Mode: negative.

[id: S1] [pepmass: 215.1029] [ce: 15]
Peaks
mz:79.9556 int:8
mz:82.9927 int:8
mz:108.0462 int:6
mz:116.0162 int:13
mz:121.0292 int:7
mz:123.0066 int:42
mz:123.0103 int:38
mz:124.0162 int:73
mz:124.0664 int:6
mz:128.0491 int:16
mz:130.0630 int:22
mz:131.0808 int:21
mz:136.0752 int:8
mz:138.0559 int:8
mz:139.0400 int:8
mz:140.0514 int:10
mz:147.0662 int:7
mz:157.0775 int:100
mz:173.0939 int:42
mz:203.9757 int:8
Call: Composition C9H15N2O4-; not identified further. Likely class: Carboxylic acids and derivatives. This scan alone may not settle the call. Eluted at 1.6 min.
Assigned peaks: 173.0939 C7H13N2O3- (loss of C2H2O); 147.0662 C6H11O4- (loss of C3H4N2); 139.0400 C7H7O3- (loss of C2H8N2O); 138.0559 C7H8NO2- (loss of C2H7NO2); 121.0292 C7H5O2- (loss of C2H10N2O2); 108.0462 C6H6NO-

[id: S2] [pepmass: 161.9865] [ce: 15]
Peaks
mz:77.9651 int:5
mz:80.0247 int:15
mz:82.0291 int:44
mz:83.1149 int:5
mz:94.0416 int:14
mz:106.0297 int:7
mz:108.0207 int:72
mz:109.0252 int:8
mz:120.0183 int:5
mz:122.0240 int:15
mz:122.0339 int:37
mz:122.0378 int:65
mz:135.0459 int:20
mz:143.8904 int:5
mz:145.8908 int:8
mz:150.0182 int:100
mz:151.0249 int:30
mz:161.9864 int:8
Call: Tentative composition C4H4NO4S-. Some main peaks are unassigned, so the spectrum may be mixed. Eluted at 1.7 min.

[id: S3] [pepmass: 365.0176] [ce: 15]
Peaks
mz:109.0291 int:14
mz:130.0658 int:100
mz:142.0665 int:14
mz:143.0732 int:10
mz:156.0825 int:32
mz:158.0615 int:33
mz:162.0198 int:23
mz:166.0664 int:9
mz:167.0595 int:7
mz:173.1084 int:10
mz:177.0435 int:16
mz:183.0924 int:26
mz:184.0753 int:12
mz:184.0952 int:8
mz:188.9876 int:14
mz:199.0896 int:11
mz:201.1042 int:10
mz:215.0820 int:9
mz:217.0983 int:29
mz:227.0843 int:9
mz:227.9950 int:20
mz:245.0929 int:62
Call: Composition C12H13O11S-; not identified further. This scan alone may not settle the call. Some main peaks are unassigned, so the spectrum may be mixed. Eluted at 1.8 min.

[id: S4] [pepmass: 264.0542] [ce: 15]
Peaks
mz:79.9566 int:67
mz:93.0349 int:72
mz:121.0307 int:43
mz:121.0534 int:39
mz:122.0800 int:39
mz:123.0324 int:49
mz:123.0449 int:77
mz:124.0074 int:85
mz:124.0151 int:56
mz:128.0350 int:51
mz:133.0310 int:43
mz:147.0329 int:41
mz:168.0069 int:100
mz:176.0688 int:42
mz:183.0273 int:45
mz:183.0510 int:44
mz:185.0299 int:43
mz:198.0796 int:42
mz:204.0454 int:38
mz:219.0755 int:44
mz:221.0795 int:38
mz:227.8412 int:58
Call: Formula candidates: C9H14NO6S-, score 0.26. Eluted at 1.8 min.

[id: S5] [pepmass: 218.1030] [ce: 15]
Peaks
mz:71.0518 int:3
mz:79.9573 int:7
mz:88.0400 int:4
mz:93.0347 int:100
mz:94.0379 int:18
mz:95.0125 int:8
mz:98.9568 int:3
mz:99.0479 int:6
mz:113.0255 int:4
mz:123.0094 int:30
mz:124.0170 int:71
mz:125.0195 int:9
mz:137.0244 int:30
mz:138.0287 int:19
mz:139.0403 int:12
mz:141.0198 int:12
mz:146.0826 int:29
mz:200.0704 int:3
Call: [M-H]- of C9H17NO5, probably pantothenic acid, CC(C)(CO)C(O)C(=O)NCCC(=O)O. Eluted at 1.9 min.
Assigned peaks: 146.0826 C6H12NO3- (piece *NC(=O)C(O)C(C)(C)CO); 141.0198 C6H5O4- (loss of C3H11NO); 139.0403 C7H7O3- (loss of C2H9NO2); 137.0244 C7H5O3- (loss of C2H11NO2); 93.0347 C6H5O-
Possible structures for C9H17NO5 [M-H]- (probability): 72% pantothenic acid, CC(C)(CO)C(O)C(=O)NCCC(=O)O; 28% not listed

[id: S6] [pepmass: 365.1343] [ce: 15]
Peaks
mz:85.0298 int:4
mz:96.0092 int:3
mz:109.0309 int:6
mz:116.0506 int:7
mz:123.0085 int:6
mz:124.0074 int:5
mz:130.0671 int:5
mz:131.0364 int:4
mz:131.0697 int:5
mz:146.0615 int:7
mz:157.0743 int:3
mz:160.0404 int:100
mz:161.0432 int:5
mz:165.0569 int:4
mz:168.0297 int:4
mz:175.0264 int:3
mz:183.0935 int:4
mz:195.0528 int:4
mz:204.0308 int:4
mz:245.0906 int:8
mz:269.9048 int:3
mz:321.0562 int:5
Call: Likely Tryptophan 2-C-mannoside, NC(Cc1c(C2OC(CO)C(O)C(O)C2O)[nH]c2ccccc12)C(=O)O or a close isomer (C17H22N2O7, [M-H]-). This scan alone may not settle the call. Eluted at 1.9 min.
Assigned peaks: 204.0308 C10H6NO4-; 160.0404 C9H6NO2-; 146.0615 C9H8NO-; 130.0671 C9H8N-; 116.0506 C8H6N-; 109.0309 C6H5O2-; 85.0298 C4H5O2-
Possible structures for C17H22N2O7 [M-H]- (probability): 7% Tryptophan 2-C-mannoside, NC(Cc1c(C2OC(CO)C(O)C(O)C2O)[nH]c2ccccc12)C(=O)O; 4% O=C(O)C1Cc2c([nH]c3ccccc23)C(C(O)C(O)C(O)C(O)CO)N1; 89% not listed

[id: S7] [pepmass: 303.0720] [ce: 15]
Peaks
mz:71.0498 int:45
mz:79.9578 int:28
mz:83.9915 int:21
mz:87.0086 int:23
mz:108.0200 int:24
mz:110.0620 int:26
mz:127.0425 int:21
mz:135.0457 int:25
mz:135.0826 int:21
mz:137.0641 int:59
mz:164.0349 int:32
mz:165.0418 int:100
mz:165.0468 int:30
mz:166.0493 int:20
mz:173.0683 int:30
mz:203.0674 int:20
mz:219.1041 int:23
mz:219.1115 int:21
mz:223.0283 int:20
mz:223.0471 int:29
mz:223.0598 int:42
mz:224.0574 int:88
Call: Tentative composition C12H15O9-. This scan alone may not settle the call. Some main peaks are unassigned, so the spectrum may be mixed. Eluted at 2.0 min.

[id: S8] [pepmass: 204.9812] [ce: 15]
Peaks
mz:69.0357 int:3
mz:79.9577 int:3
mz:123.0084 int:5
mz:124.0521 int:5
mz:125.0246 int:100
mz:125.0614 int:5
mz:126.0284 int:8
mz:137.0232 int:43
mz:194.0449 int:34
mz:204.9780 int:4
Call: Ion C6H5O6S-, likely [M-H]- of C6H6O6S; structure open. Likely class: Organic sulfuric acids and derivatives. This scan alone may not settle the call. Eluted at 2.0 min.
Assigned peaks: 125.0246 C6H5O3- (loss of SO3)
Possible structures for C6H6O6S [M-H]- (probability): 6% Pyrogallol-2-O-sulfate, O=S(=O)(O)Oc1c(O)cccc1O; 6% 4-hydroxycatechol sulfate, O=S(=O)(O)Oc1cc(O)ccc1O; 4% Pyrogallol-1-O-sulphate, O=S(=O)(O)Oc1cccc(O)c1O; 3% (3,4-dihydroxyphenyl) hydrogen sulfate, O=S(=O)(O)Oc1ccc(O)c(O)c1 (in silico); 81% not listed

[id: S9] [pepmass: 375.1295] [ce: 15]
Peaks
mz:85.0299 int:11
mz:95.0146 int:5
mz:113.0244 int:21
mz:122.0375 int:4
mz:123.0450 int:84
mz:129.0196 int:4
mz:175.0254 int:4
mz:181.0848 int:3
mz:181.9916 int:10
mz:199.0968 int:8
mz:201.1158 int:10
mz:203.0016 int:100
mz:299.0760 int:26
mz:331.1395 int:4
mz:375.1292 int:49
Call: Tentative composition C16H23O10-. Eluted at 2.1 min.
Assigned peaks: 375.1292 C16H23O10- (precursor); 299.0760 C13H15O8- (loss of C3H8O2); 199.0968 C10H15O4-; 175.0254 C6H7O6-; 123.0450 C7H7O2-; 113.0244 C5H5O3-; 95.0146 C5H3O2-; 85.0299 C4H5O2-

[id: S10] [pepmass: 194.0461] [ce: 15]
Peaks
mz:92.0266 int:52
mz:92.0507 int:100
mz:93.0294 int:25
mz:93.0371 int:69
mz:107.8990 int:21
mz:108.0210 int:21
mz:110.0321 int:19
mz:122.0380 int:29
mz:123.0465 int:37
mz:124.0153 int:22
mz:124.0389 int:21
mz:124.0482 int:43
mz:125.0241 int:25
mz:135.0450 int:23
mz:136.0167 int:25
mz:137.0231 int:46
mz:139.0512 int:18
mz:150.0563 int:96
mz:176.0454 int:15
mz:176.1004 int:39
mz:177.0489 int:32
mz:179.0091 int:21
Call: Ion C9H8NO4-, likely [M-H]- of C9H9NO4; structure open. Eluted at 2.1 min.
Assigned peaks: 150.0563 C8H8NO2- (loss of CO2); 135.0450 C8H7O2- (loss of CHNO2); 125.0241 C6H5O3- (loss of C3H3NO); 123.0465 C7H7O2- (loss of C2HNO2); 92.0507 C6H6N-

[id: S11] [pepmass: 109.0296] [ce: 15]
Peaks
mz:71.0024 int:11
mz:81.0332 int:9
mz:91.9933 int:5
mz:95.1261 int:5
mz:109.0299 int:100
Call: Tentative composition C6H5O2-. This scan alone may not settle the call. Eluted at 2.2 min.

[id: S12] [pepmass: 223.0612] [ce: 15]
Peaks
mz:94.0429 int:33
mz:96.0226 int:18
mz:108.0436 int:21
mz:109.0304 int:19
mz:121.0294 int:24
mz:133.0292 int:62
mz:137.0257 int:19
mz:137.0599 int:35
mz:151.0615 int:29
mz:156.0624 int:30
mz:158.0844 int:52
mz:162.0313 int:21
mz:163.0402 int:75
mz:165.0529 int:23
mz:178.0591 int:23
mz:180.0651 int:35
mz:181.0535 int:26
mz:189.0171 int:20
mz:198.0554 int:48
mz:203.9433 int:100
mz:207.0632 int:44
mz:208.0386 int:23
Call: Tentative composition C11H11O5-. Some main peaks are unassigned, so the spectrum may be mixed. Eluted at 2.2 min.

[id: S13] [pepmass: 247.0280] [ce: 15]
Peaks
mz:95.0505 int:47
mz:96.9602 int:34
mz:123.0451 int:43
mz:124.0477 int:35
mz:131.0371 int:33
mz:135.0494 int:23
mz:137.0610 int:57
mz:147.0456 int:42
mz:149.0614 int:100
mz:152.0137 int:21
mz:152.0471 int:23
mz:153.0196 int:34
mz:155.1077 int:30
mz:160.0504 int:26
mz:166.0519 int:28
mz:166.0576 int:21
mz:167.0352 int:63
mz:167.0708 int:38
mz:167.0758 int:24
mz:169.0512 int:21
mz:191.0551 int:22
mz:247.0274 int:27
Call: Tentative composition C9H11O6S-. Eluted at 2.3 min.
Assigned peaks: 247.0274 C9H11O6S- (precursor); 169.0512 C8H9O4- (loss of CH2O2S); 167.0708 C9H11O3- (loss of SO3); 167.0352 C8H7O4- (loss of CH4O2S); 153.0196 C7H5O4- (loss of C2H6O2S); 149.0614 C9H9O2- (loss of H2O4S); 147.0456 C9H7O2- (loss of H4O4S); 137.0610 C8H9O2-; 123.0451 C7H7O2-; 96.9602 HO4S-; 95.0505 C6H7O-

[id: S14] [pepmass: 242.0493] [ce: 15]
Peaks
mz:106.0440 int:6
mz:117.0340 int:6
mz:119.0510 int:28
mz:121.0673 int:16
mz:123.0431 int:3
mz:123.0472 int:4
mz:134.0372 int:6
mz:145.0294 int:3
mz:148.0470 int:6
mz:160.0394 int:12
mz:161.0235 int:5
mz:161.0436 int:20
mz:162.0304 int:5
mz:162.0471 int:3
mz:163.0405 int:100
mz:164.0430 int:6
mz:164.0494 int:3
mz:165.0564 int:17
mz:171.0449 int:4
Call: [M-H]- of C10H13NO4S; best candidate, uncertain: phenylacetyltaurine, O=C(Cc1ccccc1)NCCS(=O)(=O)O. This scan alone may not settle the call. Eluted at 2.3 min.
Assigned peaks: 165.0564 C9H9O3- (loss of CH3NOS); 163.0405 C9H7O3- (loss of CH5NOS); 161.0235 C9H5O3- (loss of CH7NOS); 160.0394 C9H6NO2- (loss of CH6O2S); 121.0673 C8H9O-; 119.0510 C8H7O-; 117.0340 C8H5O-
Possible structures for C10H13NO4S [M-H]- (probability): 69% phenylacetyltaurine, O=C(Cc1ccccc1)NCCS(=O)(=O)O; 31% not listed

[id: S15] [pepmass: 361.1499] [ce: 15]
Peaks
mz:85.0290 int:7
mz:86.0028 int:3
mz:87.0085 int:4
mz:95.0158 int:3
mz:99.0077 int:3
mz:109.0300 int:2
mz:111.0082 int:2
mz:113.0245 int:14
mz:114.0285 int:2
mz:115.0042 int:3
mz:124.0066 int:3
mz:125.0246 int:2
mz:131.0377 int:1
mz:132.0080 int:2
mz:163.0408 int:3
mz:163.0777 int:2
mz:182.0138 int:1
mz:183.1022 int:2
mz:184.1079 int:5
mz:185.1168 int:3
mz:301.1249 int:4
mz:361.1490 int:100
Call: Tentative composition C16H25O9-. Eluted at 2.3 min.
Assigned peaks: 361.1490 C16H25O9- (precursor); 183.1022 C10H15O3-; 163.0777 C10H11O2-; 163.0408 C9H7O3-; 125.0246 C6H5O3-; 115.0042 C4H3O4-; 113.0245 C5H5O3-; 111.0082 C5H3O3-; 109.0300 C6H5O2-; 99.0077 C4H3O3-; 87.0085 C3H3O3-; 85.0290 C4H5O2-

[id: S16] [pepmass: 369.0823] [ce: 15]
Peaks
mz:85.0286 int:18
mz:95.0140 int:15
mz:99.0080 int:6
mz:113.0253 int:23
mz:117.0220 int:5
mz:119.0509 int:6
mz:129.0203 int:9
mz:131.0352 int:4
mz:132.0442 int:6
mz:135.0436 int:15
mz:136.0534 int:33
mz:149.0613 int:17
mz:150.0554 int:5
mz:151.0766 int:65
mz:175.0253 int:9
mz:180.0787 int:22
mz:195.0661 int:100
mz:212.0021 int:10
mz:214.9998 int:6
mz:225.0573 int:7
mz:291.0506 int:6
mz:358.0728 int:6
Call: Tentative composition C16H17O10-. Eluted at 2.3 min.
Assigned peaks: 291.0506 C14H11O7- (loss of C2H6O3); 225.0573 C14H9O3-; 195.0661 C10H11O4-; 175.0253 C6H7O6-; 151.0766 C9H11O2-; 149.0613 C9H9O2-; 131.0352 C5H7O4-; 129.0203 C5H5O4-; 119.0509 C8H7O-; 113.0253 C5H5O3-; 99.0080 C4H3O3-; 95.0140 C5H3O2-; 85.0286 C4H5O2-

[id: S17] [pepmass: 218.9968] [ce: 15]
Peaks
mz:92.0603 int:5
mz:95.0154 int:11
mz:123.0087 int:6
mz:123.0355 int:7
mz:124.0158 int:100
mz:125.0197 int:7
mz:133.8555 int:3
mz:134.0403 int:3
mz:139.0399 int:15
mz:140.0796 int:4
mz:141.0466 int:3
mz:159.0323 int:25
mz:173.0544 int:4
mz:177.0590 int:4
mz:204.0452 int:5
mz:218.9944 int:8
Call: Ion C7H7O6S-, likely [M-H]- of C7H8O6S; structure open. This scan alone may not settle the call. Eluted at 2.4 min.
Assigned peaks: 139.0399 C7H7O3- (loss of SO3); 95.0154 C5H3O2-
Possible structures for C7H8O6S [M-H]- (probability): 8% Methylpyrogallol sulfate 1, COc1cccc(O)c1OS(=O)(=O)O; 6% Methylpyrogallol sulfate 2, COc1cccc(OS(=O)(=O)O)c1O; 3% 2-methylpyrogallol sulfate, COc1c(O)cccc1OS(=O)(=O)O; 83% not listed

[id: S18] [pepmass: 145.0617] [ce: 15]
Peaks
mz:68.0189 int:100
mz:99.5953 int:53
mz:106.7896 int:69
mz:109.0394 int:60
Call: Composition C5H9N2O3-; not identified further. This scan alone may not settle the call. Some main peaks are unassigned, so the spectrum may be mixed. Eluted at 2.5 min.

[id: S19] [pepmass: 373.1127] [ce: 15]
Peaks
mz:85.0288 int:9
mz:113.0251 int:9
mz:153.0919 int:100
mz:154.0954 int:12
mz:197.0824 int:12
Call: Tentative composition C16H21O10-. Eluted at 2.5 min.
Assigned peaks: 197.0824 C10H13O4-; 153.0919 C9H13O2-; 113.0251 C5H5O3-; 85.0288 C4H5O2-

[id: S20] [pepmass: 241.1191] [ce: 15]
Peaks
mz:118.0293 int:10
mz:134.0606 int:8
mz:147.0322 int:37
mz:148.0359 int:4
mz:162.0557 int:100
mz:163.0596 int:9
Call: Ion C11H17N2O4-, likely [M-H]- of C11H18N2O4; structure open. Likely class: Carboxylic acids and derivatives. This scan alone may not settle the call. Eluted at 2.5 min.
Assigned peaks: 162.0557 C9H8NO2- (loss of C2H9NO2); 134.0606 C8H8NO-; 118.0293 C7H4NO-
Possible structures for C11H18N2O4 [M-H]- (probability): 11% CCC=CCC(=O)NC(CCC(N)=O)C(=O)O (in silico); 89% not listed

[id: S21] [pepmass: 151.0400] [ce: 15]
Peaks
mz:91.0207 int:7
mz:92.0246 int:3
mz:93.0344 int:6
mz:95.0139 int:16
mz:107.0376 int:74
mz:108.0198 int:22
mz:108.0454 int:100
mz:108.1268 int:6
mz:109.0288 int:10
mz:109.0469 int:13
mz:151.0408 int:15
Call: Composition C8H7O3-; not identified further. This scan alone may not settle the call. Some main peaks are unassigned, so the spectrum may be mixed. Eluted at 2.5 min.

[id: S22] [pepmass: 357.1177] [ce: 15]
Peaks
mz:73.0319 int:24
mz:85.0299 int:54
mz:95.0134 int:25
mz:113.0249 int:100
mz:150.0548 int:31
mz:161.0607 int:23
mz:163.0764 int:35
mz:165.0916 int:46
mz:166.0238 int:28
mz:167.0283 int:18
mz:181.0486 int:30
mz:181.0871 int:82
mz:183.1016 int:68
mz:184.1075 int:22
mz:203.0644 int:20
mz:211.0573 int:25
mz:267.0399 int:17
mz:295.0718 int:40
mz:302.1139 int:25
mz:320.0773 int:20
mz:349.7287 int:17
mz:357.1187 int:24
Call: Tentative composition C16H21O9-. Eluted at 2.5 min.
Assigned peaks: 357.1187 C16H21O9- (precursor); 183.1016 C10H15O3-; 181.0871 C10H13O3-; 165.0916 C10H13O2-; 163.0764 C10H11O2-; 161.0607 C10H9O2-; 113.0249 C5H5O3-; 95.0134 C5H3O2-; 85.0299 C4H5O2-

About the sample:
Instrument: Waters SYNAPT G2-S
